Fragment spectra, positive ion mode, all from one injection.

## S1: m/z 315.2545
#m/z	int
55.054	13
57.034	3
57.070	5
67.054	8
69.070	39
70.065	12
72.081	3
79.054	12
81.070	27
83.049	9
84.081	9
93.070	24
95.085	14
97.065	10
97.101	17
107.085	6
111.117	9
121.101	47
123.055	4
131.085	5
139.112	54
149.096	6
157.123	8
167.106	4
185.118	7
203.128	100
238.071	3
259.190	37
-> Small ions: 157.123 C9H17O2+, 139.112 C9H15O+, 111.117 C8H15+, 107.085 C8H11+, 97.101 C7H13+, 97.065 C6H9O+, 95.085 C7H11+, 93.070 C7H9+, 84.081 C5H10N+, 83.049 C5H7O+, 81.070 C6H9+, 79.054 C6H7+, 70.065 C4H8N+, 69.070 C5H9+, 67.054 C5H7+, 57.070 C4H9+, 55.054 C4H7+. RT 1.1 min.

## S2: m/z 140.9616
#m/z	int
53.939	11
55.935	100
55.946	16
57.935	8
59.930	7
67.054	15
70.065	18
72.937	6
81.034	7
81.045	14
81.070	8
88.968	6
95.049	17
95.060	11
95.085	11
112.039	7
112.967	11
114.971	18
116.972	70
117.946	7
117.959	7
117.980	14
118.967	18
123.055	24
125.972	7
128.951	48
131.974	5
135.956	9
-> Reads as inorganic or metal-containing ion. RT 1.1 min.

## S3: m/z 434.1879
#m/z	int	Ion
58.065	4	C3H8N+
70.065	7	C4H8N+
72.081	22	C4H10N+
74.006	2	C2H4NS+
84.081	7	C5H10N+
86.060	2	C4H8NO+
98.096	2	C6H12N+
99.055	3	C4H7N2O+
107.994	5	C2H6NS2+
110.096	3	C7H12N+
112.039	8	C5H6NO2+
112.112	6	C7H14N+
127.087	22	C6H11N2O+
129.138	2	C7H17N2+
151.087	3	C8H11N2O+
159.059	6	C6H11N2OS+
169.097	21	C8H13N2O2+
183.113	3	C9H15N2O2+
198.160	2	C10H20N3O+
201.069	13
240.171	4	C12H22N3O2+
257.197	2	C12H25N4O2+
272.142	2	C12H22N3O2S+
306.130	3	C12H24N3O2S2+
323.156	6	C12H27N4O2S2+
392.178	3	C15H30N5O3S2+
416.178	4	C17H30N5O3S2+
434.189	100	C17H32N5O4S2+ (precursor)
-> Likely formula C17H31N5O4S2 ([M+H]+, ion C17H32N5O4S2+). Likely class: Carboxylic acids and derivatives. RT 1.1 min.

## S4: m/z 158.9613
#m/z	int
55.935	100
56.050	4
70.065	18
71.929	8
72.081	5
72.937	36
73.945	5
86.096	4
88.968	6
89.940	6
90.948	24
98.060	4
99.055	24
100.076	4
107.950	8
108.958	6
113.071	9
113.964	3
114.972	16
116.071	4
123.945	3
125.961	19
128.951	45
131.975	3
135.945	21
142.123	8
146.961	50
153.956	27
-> Reads as inorganic or metal-containing ion. RT 1.1 min.

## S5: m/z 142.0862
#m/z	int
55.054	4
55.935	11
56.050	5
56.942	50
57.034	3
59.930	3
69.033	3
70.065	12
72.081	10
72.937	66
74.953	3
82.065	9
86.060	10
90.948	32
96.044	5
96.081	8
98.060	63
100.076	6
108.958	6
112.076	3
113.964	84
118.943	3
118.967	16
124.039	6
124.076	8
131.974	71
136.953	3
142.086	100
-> Ion formula C7H12NO2+; adduct and structure open. Much of the strong signal is not assigned to this ion. RT 1.1 min.

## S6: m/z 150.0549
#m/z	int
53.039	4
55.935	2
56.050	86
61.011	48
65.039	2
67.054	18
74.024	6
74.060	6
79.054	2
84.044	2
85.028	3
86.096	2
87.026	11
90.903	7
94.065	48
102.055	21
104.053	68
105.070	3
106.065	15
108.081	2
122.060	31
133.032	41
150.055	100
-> Ion formula C8H8NO2+; adduct and structure open. RT 1.1 min.

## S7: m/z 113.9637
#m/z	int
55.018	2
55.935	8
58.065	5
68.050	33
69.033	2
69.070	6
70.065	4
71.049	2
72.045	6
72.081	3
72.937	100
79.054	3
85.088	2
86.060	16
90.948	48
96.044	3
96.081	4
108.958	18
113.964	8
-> Probably not a sample metabolite as such: iron adduct ion, FeC2H4NO+. RT 1.1 min.

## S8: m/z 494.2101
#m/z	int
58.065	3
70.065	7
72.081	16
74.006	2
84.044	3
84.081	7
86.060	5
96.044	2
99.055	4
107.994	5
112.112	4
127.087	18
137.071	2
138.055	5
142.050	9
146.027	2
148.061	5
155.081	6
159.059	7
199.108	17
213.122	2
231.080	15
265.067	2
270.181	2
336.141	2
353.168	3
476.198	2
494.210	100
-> Ranked ion formulas (unconfirmed): C27H32N3O4S+, score 0.46. Small ions: 155.081 C7H11N2O2+, 142.050 C6H8NO3+, 138.055 C7H8NO2+, 137.071 C7H9N2O+, 127.087 C6H11N2O+, 112.112 C7H14N+, 99.055 C4H7N2O+, 96.044 C5H6NO+, 86.060 C4H8NO+, 84.081 C5H10N+, 84.044 C4H6NO+, 72.081 C4H10N+, 70.065 C4H8N+, 58.065 C3H8N+. RT 1.1 min.

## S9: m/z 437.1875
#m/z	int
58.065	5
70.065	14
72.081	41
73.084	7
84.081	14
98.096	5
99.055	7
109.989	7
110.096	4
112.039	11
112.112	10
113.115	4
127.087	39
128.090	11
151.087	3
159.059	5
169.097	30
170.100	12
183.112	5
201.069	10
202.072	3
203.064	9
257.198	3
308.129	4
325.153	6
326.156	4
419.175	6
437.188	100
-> Ranked ion formulas (unconfirmed): C18H34N2O6PS+, score 0.37. Small ions: 169.097 C8H13N2O2+, 151.087 C8H11N2O+, 127.087 C6H11N2O+, 112.112 C7H14N+, 112.039 C5H6NO2+, 110.096 C7H12N+, 99.055 C4H7N2O+, 98.096 C6H12N+, 84.081 C5H10N+, 72.081 C4H10N+, 70.065 C4H8N+, 58.065 C3H8N+. RT 1.1 min.

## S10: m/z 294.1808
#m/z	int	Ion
56.050	4
84.044	2
84.081	100	C5H10N+
86.096	4	C5H12N+
88.039	4	C3H6NO2+
101.107	3
120.081	6	C8H10N+
129.102	16	C6H13N2O+
130.086	3
138.055	4	C7H8NO2+
144.102	3
147.113	4
230.138	4
248.149	2
258.134	3
276.144	8
277.155	5	C15H21N2O3+
294.182	19	C15H24N3O3+ (precursor)
-> [M+H]+ of C15H23N3O3; a weak lead is Lysylphenylalanine, NCCCCC(N)C(=O)NC(Cc1ccccc1)C(=O)O or something close to it. Likely class: Carboxylic acids and derivatives. RT 1.1 min.
Candidates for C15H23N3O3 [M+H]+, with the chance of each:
0.56 Lysylphenylalanine, NCCCCC(N)C(=O)NC(Cc1ccccc1)C(=O)O
0.06 phenylalanyllysine, NCCCCC(NC(=O)C(N)Cc1ccccc1)C(=O)O
0.38 none of these

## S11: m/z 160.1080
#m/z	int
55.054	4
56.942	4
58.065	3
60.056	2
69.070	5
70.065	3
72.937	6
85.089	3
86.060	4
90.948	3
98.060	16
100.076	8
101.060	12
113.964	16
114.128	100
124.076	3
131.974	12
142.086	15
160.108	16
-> Likely formula C6H13N3O2 ([M+H]+, ion C6H14N3O2+). Much of the strong signal is not assigned to this ion. RT 1.1 min.

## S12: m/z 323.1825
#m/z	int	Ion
58.065	30	C3H8N+
60.056	100
64.887	2
70.065	13	C4H8N+
72.081	3
81.033	6	C5H5O+
84.081	15	C5H10N+
86.088	3
87.866	2
113.023	3
122.831	2
127.087	34	C6H11N2O+
131.073	2
132.081	3
150.055	6	C8H8NO2+
175.119	4
238.156	5	C12H20N3O2+
264.135	17	C13H18N3O3+
305.113	5
-> Tentative composition C14H23N6O3+. RT 1.2 min.

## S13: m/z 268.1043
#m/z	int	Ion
98.984	4
120.044	14	C7H6NO+
120.081	4	C8H10N+
121.048	12
136.062	100	C5H6N5+
152.057	17	C5H6N5O+
197.055	4
268.100	7
-> [M+H]+ of C10H13N5O4; best candidate, uncertain: Adenosine, Nc1ncnc2c1ncn2C1OC(CO)C(O)C1O. Likely class: Purine nucleosides. RT 1.2 min.
Candidates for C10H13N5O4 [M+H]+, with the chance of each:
0.67 Adenosine, Nc1ncnc2c1ncn2C1OC(CO)C(O)C1O
0.33 none of these

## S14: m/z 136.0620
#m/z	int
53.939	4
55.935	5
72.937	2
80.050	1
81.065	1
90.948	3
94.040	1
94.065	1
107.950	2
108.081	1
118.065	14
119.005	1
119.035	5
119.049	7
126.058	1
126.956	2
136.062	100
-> Tentative composition C5H6N5+. RT 1.3 min.

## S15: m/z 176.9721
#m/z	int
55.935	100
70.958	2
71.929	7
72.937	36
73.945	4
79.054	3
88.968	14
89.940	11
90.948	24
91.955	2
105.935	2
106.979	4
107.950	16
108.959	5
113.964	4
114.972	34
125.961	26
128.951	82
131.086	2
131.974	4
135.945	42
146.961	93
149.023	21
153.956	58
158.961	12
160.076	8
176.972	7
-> Reads as inorganic or metal-containing ion. RT 1.3 min.

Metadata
Species: Mus musculus
MS platform: Q Exactive
Study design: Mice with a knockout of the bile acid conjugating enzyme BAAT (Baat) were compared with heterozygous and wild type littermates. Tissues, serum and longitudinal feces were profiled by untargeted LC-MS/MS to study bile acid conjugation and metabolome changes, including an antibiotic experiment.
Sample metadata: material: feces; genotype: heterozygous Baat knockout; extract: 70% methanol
Study: BAAT knockout mouse metabolome
MassIVE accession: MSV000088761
